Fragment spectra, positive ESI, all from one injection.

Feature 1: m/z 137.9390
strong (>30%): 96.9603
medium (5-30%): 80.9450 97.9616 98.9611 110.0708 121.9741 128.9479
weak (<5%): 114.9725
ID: Reads as inorganic or metal-containing ion. Confidence 0.80. Retention time: 153 s.

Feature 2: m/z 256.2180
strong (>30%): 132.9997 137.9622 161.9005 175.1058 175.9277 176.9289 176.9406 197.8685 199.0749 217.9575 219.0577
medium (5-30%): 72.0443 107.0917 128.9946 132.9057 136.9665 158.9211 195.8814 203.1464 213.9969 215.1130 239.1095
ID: No formula scored well. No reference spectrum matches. Retention time: 164 s.

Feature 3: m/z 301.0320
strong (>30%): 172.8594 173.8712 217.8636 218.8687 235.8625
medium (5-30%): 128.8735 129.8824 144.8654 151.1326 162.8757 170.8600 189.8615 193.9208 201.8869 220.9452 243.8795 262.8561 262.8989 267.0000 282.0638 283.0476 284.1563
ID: Reads as inorganic or metal-containing ion. Confidence 0.65. Retention time: 159 s.

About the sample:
Mass spectrometer: Xevo TQ MS
Run type: blank
Title: L psaliote H35 pure compared on three substrates
MassIVE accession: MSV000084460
